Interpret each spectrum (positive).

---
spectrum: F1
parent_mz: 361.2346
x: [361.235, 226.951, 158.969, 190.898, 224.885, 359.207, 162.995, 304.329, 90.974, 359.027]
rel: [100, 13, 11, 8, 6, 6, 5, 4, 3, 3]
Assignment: Best ion formula, uncertain: C20H34NaO4+. A better scan would help confirm this. Retention 14.0 min.

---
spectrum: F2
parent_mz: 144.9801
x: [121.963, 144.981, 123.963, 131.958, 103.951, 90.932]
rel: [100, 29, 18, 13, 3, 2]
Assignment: Reads as inorganic or metal-containing ion. A better scan would help confirm this. (p = 0.50). Retention 13.4 min.

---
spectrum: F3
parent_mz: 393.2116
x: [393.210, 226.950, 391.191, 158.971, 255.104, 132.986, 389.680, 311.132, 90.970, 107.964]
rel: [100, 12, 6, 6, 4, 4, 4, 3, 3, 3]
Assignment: The ion is C16H34NaO9+. This ion alone may not settle the call. Retention 13.5 min.

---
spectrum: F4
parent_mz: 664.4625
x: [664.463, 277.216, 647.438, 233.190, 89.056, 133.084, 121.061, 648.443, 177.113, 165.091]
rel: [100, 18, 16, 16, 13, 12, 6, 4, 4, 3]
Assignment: [M+NH4]+ of C34H62O11; best candidate, uncertain: Oxtoxynol-10, CC(C)(C)CC(C)(C)c1ccc(OCCOCCOCCOCCOCCOCCOCCOCCOCCOCCO)cc1. Likely class: Benzene and substituted derivatives. (p = 0.58). Retention 13.7 min.
Peaks:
m/z 664.463 C34H66NO11+ precursor
m/z 647.438 C34H63O11+ (NH3 lost)
m/z 277.216 C18H29O2+
Possible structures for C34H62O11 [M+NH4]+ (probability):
Oxtoxynol-10, CC(C)(C)CC(C)(C)c1ccc(OCCOCCOCCOCCOCCOCCOCCOCCOCCOCCO)cc1: 58%
CCCCCCCCc1ccc(OCCOCCOCCOCCOCCOCCOCCOCCOCCOCCO)cc1: 10%
CCCCCC(C)(C)c1ccc(OCCOCCOCCOCCOCCOCCOCCOCCOCCOCCO)cc1: 4%
something else: 28%

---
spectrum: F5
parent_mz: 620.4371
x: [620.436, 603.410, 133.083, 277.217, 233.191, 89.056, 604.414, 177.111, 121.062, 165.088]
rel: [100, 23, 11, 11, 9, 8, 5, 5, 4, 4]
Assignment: [M+NH4]+ of C32H58O10; best candidate, uncertain: Igepal CA, CC(C)(C)CC(C)(C)c1ccc(OCCOCCOCCOCCOCCOCCOCCOCCOCCO)cc1. Likely class: Benzene and substituted derivatives. (p = 0.60). Retention 13.6 min.
Peaks:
m/z 620.436 C32H62NO10+ precursor
m/z 603.410 C32H59O10+ (NH3 lost)
m/z 277.217 C18H29O2+
Possible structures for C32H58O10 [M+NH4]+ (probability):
Igepal CA, CC(C)(C)CC(C)(C)c1ccc(OCCOCCOCCOCCOCCOCCOCCOCCOCCO)cc1: 60%
CCCCCCCCc1ccc(OCCOCCOCCOCCOCCOCCOCCOCCOCCO)cc1: 13%
something else: 27%

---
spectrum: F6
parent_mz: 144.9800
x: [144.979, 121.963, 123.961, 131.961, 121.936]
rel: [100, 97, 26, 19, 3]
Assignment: Reads as inorganic or metal-containing ion. A better scan would help confirm this. (p = 0.62). Retention 14.0 min.

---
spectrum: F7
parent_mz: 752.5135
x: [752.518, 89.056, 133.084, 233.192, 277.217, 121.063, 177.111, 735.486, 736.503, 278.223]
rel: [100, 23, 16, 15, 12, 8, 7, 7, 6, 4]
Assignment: Best ion formula, uncertain: C38H74NO13+. Retention 13.8 min.

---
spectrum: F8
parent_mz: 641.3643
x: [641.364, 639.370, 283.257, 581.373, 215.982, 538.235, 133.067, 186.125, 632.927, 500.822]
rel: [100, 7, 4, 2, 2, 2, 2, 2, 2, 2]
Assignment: The ion is C32H58KO10+. This ion alone may not settle the call. Retention 13.9 min.

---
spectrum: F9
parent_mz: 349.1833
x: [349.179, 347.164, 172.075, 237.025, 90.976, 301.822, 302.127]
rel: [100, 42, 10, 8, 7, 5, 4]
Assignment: The ion is C14H30NaO8+. This ion alone may not settle the call. Retention 13.7 min.

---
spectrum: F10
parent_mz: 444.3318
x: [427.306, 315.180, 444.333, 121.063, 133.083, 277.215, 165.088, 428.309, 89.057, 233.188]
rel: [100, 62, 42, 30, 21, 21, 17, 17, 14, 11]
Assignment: Likely CC(C)(C)CC(C)(C)c1ccc(OCCOCCOCCOCCOCCO)cc1 (C24H42O6, [M+NH4]+). Likely class: Benzene and substituted derivatives. A better scan would help confirm this. (p = 0.72). Retention 13.8 min.
Peaks:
m/z 444.333 C24H46NO6+ precursor
m/z 427.306 C24H43O6+ (NH3 lost)
m/z 315.180 C16H27O6+ from *c1ccc(OCCOCCOCCOCCOCCO)cc1
Possible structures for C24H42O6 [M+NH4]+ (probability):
CC(C)(C)CC(C)(C)c1ccc(OCCOCCOCCOCCOCCO)cc1: 72%
something else: 28%

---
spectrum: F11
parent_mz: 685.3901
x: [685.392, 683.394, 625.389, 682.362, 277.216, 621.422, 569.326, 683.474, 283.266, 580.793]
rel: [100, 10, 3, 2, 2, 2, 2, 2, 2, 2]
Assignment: The ion is C34H62KO11+. This ion alone may not settle the call. Retention 14.1 min.

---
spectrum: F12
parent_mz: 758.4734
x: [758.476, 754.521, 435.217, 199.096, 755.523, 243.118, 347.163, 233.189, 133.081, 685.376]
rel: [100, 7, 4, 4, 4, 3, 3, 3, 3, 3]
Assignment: Best ion formula, uncertain: C32H72NO18+. This ion alone may not settle the call. Retention 13.3 min.

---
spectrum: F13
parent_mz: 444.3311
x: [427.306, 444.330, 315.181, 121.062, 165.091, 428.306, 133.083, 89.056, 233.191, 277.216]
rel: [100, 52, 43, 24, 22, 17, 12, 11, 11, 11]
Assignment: Likely CC(C)(C)CC(C)(C)c1ccc(OCCOCCOCCOCCOCCO)cc1 (C24H42O6, [M+NH4]+). Likely class: Benzene and substituted derivatives. (p = 0.73). Retention 13.2 min.
Peaks:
m/z 444.330 C24H46NO6+ precursor
m/z 427.306 C24H43O6+ (NH3 lost)
m/z 315.181 C16H27O6+ from *c1ccc(OCCOCCOCCOCCOCCO)cc1
Possible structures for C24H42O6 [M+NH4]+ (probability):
CC(C)(C)CC(C)(C)c1ccc(OCCOCCOCCOCCOCCO)cc1: 73%
CCCCCC(C)(C)c1ccc(OCCOCCOCCOCCOCCO)cc1: 5%
something else: 22%

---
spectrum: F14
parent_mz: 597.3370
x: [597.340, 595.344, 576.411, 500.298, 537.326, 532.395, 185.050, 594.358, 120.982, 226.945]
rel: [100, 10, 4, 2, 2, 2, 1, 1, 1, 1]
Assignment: The ion is C30H54KO9+. This ion alone may not settle the call. Retention 13.8 min.

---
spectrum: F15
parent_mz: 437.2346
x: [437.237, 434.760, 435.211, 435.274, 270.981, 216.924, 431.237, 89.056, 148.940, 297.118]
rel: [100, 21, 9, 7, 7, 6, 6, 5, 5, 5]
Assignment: The ion is C18H38NaO10+. This ion alone may not settle the call. Retention 13.8 min.

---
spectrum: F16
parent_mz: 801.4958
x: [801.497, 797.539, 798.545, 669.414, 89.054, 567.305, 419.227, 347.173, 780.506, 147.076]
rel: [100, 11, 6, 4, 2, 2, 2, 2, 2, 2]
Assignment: The ion is C40H74NaO14+. This ion alone may not settle the call. Retention 14.1 min.

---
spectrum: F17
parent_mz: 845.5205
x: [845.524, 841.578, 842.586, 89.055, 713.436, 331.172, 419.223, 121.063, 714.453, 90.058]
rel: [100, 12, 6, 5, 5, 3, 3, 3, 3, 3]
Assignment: Best ion formula, uncertain: C42H78NaO15+. This ion alone may not settle the call. (p = 0.77). Retention 14.0 min.
Peaks:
m/z 845.524 C42H78NaO15+ precursor
m/z 713.436 C36H66NaO12+

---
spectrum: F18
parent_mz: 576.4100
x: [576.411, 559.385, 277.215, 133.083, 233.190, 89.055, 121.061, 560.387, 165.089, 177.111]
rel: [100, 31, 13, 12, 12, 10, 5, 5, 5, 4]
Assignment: Likely Anapoe-X-114, CC(C)(C)CC(C)(C)c1ccc(OCCOCCOCCOCCOCCOCCOCCOCCO)cc1 (C30H54O9, [M+NH4]+). Likely class: Benzene and substituted derivatives. (p = 0.75). Retention 13.8 min.
Peaks:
m/z 576.411 C30H58NO9+ precursor
m/z 559.385 C30H55O9+ (NH3 lost)
m/z 277.215 C18H29O2+ from *CCOCCOc1ccc(C(C)(C)CC(C)(C)C)cc1
Possible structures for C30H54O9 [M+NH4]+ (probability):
Anapoe-X-114, CC(C)(C)CC(C)(C)c1ccc(OCCOCCOCCOCCOCCOCCOCCOCCO)cc1: 75%
CCCCCCCCc1ccc(OCCOCCOCCOCCOCCOCCOCCOCCO)cc1: 4%
something else: 21%

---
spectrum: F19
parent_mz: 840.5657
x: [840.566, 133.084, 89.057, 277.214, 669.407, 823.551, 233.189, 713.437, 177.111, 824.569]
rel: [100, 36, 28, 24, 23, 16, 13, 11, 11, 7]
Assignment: Best ion formula, uncertain: C42H82NO15+. Retention 13.9 min.

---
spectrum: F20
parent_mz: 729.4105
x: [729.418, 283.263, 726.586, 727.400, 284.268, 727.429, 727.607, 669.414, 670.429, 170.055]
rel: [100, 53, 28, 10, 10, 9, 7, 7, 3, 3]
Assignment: Best ion formula, uncertain: C36H66KO12+. This ion alone may not settle the call. Retention 13.7 min.

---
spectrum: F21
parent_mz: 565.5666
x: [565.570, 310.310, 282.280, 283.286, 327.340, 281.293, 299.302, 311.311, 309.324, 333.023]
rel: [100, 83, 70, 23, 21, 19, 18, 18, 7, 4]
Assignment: Likely N-[2-(hexadecanoylamino)ethyl]octadecanamide, CCCCCCCCCCCCCCCCCC(=O)NCCNC(=O)CCCCCCCCCCCCCCC or a close isomer (C36H72N2O2, [M+H]+). (p = 0.71). Retention 13.2 min.
Peaks:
m/z 565.570 C36H73N2O2+ precursor
m/z 310.310 C20H40NO+
m/z 309.324 C20H41N2+
m/z 299.302 C18H39N2O+
m/z 282.280 C18H36NO+
m/z 281.293 C18H37N2+
Possible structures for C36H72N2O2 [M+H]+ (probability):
N-[2-(hexadecanoylamino)ethyl]octadecanamide, CCCCCCCCCCCCCCCCCC(=O)NCCNC(=O)CCCCCCCCCCCCCCC: 71%
something else: 29%

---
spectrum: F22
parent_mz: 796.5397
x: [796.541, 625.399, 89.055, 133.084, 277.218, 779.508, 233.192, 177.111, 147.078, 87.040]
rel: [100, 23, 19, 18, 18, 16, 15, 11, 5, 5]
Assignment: Best ion formula, uncertain: C40H78NO14+. (p = 0.61). Retention 13.2 min.
Peaks:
m/z 796.541 C40H78NO14+ precursor
m/z 779.508 C40H75O14+ (NH3 lost)
m/z 277.218 C18H29O2+
Possible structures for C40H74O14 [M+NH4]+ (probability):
Triton X-100.13, CC(C)(C)CC(C)(C)c1ccc(OCCOCCOCCOCCOCCOCCOCCOCCOCCOCCOCCOCCOCCO)cc1: 15%
CCCCCCCCc1ccc(OCCOCCOCCOCCOCCOCCOCCOCCOCCOCCOCCOCCOCCO)cc1: 12%
something else: 73%

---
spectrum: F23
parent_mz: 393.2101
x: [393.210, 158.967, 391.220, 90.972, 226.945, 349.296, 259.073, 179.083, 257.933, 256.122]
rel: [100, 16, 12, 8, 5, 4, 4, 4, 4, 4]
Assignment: Best ion formula, uncertain: C16H34NaO9+. This ion alone may not settle the call. Retention 14.2 min.

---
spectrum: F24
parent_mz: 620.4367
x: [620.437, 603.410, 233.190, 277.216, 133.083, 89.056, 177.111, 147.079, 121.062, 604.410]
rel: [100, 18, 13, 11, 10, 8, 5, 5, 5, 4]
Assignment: [M+NH4]+ of C32H58O10; best candidate, uncertain: Igepal CA, CC(C)(C)CC(C)(C)c1ccc(OCCOCCOCCOCCOCCOCCOCCOCCOCCO)cc1. Likely class: Benzene and substituted derivatives. (p = 0.59). Retention 14.1 min.
Peaks:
m/z 620.437 C32H62NO10+ precursor
m/z 603.410 C32H59O10+ (NH3 lost)
m/z 277.216 C18H29O2+
m/z 147.079 C10H11O+
Possible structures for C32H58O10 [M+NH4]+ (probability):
Igepal CA, CC(C)(C)CC(C)(C)c1ccc(OCCOCCOCCOCCOCCOCCOCCOCCOCCO)cc1: 59%
CCCCCCCCc1ccc(OCCOCCOCCOCCOCCOCCOCCOCCOCCO)cc1: 13%
something else: 28%

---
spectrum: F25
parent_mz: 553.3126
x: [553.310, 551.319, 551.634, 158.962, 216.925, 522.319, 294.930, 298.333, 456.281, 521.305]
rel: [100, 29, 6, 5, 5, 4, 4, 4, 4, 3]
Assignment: Best ion formula, uncertain: C28H50KO8+. This ion alone may not settle the call. Retention 14.2 min.

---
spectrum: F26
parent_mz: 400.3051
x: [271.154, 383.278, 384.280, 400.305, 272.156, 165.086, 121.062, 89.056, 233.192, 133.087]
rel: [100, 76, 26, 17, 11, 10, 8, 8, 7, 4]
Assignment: [M+NH4]+ of C22H38O5; best candidate, uncertain: Triton X-45(n=4), CC(C)(C)CC(C)(C)c1ccc(OCCOCCOCCOCCO)cc1. Likely class: Benzene and substituted derivatives. A better scan would help confirm this. (p = 0.52). Retention 13.5 min.
Peaks:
m/z 400.305 C22H42NO5+ precursor
m/z 383.278 C22H39O5+ (NH3 lost)
m/z 271.154 C14H23O5+
Possible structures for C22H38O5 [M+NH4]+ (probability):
Triton X-45(n=4), CC(C)(C)CC(C)(C)c1ccc(OCCOCCOCCOCCO)cc1: 52%
something else: 48%

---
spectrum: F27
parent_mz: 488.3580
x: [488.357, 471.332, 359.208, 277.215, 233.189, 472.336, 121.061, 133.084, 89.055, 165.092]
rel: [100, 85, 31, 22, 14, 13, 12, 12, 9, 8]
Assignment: Likely CC(C)(C)CC(C)(C)c1ccc(OCCOCCOCCOCCOCCOCCO)cc1 (C26H46O7, [M+NH4]+). Likely class: Benzene and substituted derivatives. (p = 0.76). Retention 13.7 min.
Peaks:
m/z 488.357 C26H50NO7+ precursor
m/z 471.332 C26H47O7+ (NH3 lost)
m/z 359.208 C18H31O7+ from *c1ccc(OCCOCCOCCOCCOCCOCCO)cc1
Possible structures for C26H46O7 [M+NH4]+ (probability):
CC(C)(C)CC(C)(C)c1ccc(OCCOCCOCCOCCOCCOCCO)cc1: 76%
something else: 24%

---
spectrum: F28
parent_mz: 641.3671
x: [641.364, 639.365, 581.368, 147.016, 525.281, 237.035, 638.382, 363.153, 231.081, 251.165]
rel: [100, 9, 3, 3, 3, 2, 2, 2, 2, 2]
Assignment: The ion is C32H58KO10+. This ion alone may not settle the call. Retention 13.3 min.

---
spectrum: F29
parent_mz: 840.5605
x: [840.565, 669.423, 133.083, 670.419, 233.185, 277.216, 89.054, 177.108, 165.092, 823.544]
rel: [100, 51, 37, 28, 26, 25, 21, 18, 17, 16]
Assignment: Best ion formula, uncertain: C42H82NO15+. A better scan would help confirm this. Retention 13.3 min.

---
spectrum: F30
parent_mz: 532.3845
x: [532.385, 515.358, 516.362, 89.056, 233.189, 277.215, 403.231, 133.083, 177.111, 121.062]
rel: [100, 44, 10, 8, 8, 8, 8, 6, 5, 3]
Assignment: Likely CC(C)(C)CC(C)(C)c1ccc(OCCOCCOCCOCCOCCOCCOCCO)cc1 (C28H50O8, [M+NH4]+). Likely class: Benzene and substituted derivatives. (p = 0.76). Retention 13.7 min.
Peaks:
m/z 532.385 C28H54NO8+ precursor
m/z 515.358 C28H51O8+ (NH3 lost)
m/z 403.231 C20H35O8+ from *c1ccc(OCCOCCOCCOCCOCCOCCOCCO)cc1
m/z 277.215 C18H29O2+ from *CCOCCOc1ccc(C(C)(C)CC(C)(C)C)cc1
Possible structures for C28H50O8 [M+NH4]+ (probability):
CC(C)(C)CC(C)(C)c1ccc(OCCOCCOCCOCCOCCOCCOCCO)cc1: 76%
CCCCCC(C)(C)c1ccc(OCCOCCOCCOCCOCCOCCOCCO)cc1: 4%
something else: 20%

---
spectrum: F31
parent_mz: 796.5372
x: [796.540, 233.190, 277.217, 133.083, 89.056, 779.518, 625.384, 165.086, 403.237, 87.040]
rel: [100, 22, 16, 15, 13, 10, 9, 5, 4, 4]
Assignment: [M+NH4]+ of C40H74O14; a weak lead is Triton X-100.13, CC(C)(C)CC(C)(C)c1ccc(OCCOCCOCCOCCOCCOCCOCCOCCOCCOCCOCCOCCOCCO)cc1 or something close to it. A better scan would help confirm this. (p = 0.51). Retention 13.8 min.
Peaks:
m/z 796.540 C40H78NO14+ precursor
m/z 779.518 C40H75O14+ (NH3 lost)
m/z 403.237 C31H31+
m/z 277.217 C18H29O2+
Possible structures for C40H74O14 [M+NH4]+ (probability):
Triton X-100.13, CC(C)(C)CC(C)(C)c1ccc(OCCOCCOCCOCCOCCOCCOCCOCCOCCOCCOCCOCCOCCO)cc1: 30%
CCCCCCCCc1ccc(OCCOCCOCCOCCOCCOCCOCCOCCOCCOCCOCCOCCOCCO)cc1: 12%
something else: 58%

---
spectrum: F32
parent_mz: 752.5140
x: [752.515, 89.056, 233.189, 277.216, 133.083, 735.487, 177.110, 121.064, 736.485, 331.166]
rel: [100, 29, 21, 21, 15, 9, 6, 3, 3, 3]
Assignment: Ion C38H74NO13+, likely [M+NH4]+ of C38H70O13; structure open. (p = 0.93). Retention 13.2 min.
Peaks:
m/z 752.515 C38H74NO13+ precursor
m/z 736.485 C37H70NO13+ (CH4 lost)
m/z 735.487 C38H71O13+ (NH3 lost)
m/z 331.166 C23H23O2+
m/z 277.216 C18H29O2+
Possible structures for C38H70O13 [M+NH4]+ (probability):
CC(C)(C)CC(C)(C)c1ccc(OCCOCCOCCOCCOCCOCCOCCOCCOCCOCCOCCOCCO)cc1: 55%
CCCCCCCCc1ccc(OCCOCCOCCOCCOCCOCCOCCOCCOCCOCCOCCOCCO)cc1: 8%
something else: 37%

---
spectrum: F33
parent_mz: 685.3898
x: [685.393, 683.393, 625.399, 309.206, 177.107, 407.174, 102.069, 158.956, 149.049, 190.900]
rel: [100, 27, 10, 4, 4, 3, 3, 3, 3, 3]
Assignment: The ion is C34H62KO11+. This ion alone may not settle the call. Retention 13.6 min.

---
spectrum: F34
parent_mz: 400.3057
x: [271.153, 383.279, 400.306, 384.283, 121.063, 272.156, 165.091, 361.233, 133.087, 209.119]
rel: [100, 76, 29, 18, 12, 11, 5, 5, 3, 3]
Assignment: [M+NH4]+ of C22H38O5; best candidate, uncertain: Triton X-45(n=4), CC(C)(C)CC(C)(C)c1ccc(OCCOCCOCCOCCO)cc1. Likely class: Benzene and substituted derivatives. (p = 0.67). Retention 14.0 min.
Peaks:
m/z 400.306 C22H42NO5+ precursor
m/z 383.279 C22H39O5+ (NH3 lost)
m/z 271.153 C14H23O5+
Possible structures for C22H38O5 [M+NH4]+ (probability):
Triton X-45(n=4), CC(C)(C)CC(C)(C)c1ccc(OCCOCCOCCOCCO)cc1: 67%
CCCCCC(C)(C)c1ccc(OCCOCCOCCOCCO)cc1: 3%
something else: 30%

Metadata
Source: Citrus sinensis
Mass spectrometer: maXis 4G
Run details: material: leaf; extract: ethanol (100%)
Title: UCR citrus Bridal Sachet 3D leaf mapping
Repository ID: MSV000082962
